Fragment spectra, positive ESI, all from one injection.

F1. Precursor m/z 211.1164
98.0576  100 C3H9NNaO+
136.0481  67 C4H7N3NaO+ (loss of C3H9NO)
124.0869  12 C6H10N3+ (loss of CH6NNaO2)
166.0974  6
170.0923  5 C7H12N3O2+ (loss of H4NNa)
114.0661  3
Assignment: Best ion formula, uncertain: C7H16N4NaO2+. Confidence 0.63. It comes off at 19 s.

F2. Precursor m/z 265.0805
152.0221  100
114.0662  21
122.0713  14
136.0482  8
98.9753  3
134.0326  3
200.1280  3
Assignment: Fragments with one fitting formula: 122.0713 C6H8N3+, 114.0662 C4H8N3O+. Ranked ion formulas (unconfirmed): C12H13N2O5+ (score 0.11, explains 38%). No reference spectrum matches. It comes off at 19 s.

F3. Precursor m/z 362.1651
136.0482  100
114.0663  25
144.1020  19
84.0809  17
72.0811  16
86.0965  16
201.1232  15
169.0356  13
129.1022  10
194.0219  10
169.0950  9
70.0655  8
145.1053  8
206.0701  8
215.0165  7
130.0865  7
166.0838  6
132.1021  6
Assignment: Fragments with one fitting formula: 144.1020 C7H14NO2+, 132.1021 C6H14NO2+, 130.0865 C6H12NO2+, 129.1022 C6H13N2O+, 114.0663 C4H8N3O+, 86.0965 C5H12N+, 84.0809 C5H10N+, 72.0811 C4H10N+, 70.0655 C4H8N+. Formula: undetermined. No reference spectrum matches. It comes off at 20 s.

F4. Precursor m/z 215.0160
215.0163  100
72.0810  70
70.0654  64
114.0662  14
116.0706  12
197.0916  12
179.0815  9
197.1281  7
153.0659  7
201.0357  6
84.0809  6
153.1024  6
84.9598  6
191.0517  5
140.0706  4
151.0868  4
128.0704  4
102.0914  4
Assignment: Formula: undetermined. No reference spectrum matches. It comes off at 20 s.

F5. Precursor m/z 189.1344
76.0759  100 C3H10NO+
72.0810  45 C4H10N+
84.0808  21 C5H10N+
130.0499  13
129.1021  12 C6H13N2O+ (loss of CH4N2O)
126.0913  12
130.0862  10 C6H12NO2+ (loss of CH5N3)
118.0862  6 C5H12NO2+ (loss of C2H5N3)
128.0705  5 C6H10NO2+ (loss of CH7N3)
142.1226  5
84.0444  5 C4H6NO+
58.0656  4 C3H8N+
59.0734  4
172.0967  4
86.0965  4
103.0239  3
100.0757  3
Assignment: Best ion formula, uncertain: C7H17N4O2+. Confidence 0.56. It comes off at 21 s.

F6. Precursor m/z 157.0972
95.0603  100 C5H7N2+ (loss of C2H6O2)
58.0656  11 C3H8N+ (loss of C4H5NO2)
70.0654  10 C4H8N+ (loss of C3H5NO2)
157.0969  10 precursor
84.9598  9
140.1069  9
110.0713  8
139.0864  8 C7H11N2O+ (loss of H2O)
56.9652  7
112.0869  6
72.0810  5 C4H10N+ (loss of C3H3NO2)
98.0600  5 C5H8NO+ (loss of C2H5NO)
139.1229  5
98.0964  4 C6H12N+ (loss of CHNO2)
111.0553  4 C5H7N2O+ (loss of C2H6O)
96.0635  4
86.0601  4
86.0839  4
Assignment: Likely formula C7H12N2O2 ([M+H]+, ion C7H13N2O2+). Confidence 0.83. It comes off at 23 s.

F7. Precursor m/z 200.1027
114.0662  100 C4H8N3O+ (loss of C4H6O2)
200.1030  79 precursor
154.0975  76 C7H12N3O+ (loss of CH2O2)
182.0923  63 C8H12N3O2+ (loss of H2O)
86.0965  57 C5H12N+
181.0970  47
105.0033  36
172.0820  25
95.0603  24 C5H7N2+
177.0243  24
87.0441  22 C4H7O2+
154.0350  18
131.0190  18
191.0519  18
70.0654  14 C4H8N+
128.0706  14 C6H10NO2+ (loss of C2H4N2O)
84.0809  13 C5H10N+
182.0295  13
Assignment: Likely formula C8H13N3O3 ([M+H]+, ion C8H14N3O3+). Confidence 0.87. It comes off at 23 s.
Candidates for C8H13N3O3 [M+H]+, with the chance of each: 4-(2-imino-3-methyl-5-oxoimidazolidin-1-yl)butanoic acid, CN1CC(=O)N(CCCC(=O)O)C1=N (14%); other (86%)

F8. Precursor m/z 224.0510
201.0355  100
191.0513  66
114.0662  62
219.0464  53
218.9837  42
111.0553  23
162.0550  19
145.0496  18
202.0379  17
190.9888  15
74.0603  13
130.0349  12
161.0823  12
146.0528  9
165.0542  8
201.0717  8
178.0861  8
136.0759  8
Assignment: Fragments with one fitting formula: 136.0759 C8H10NO+. Formula: undetermined. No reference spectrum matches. It comes off at 24 s.

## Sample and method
Source: Homo sapiens
MS platform: Q Exactive
Study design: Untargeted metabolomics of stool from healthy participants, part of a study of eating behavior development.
Extract: ethanol-water (9:1)
Method: C18 RP-UHPLC, Q Exactive, positive mode
Material: stool
Clinical group: healthy
Title: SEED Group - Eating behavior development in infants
Keywords: Metabolomics
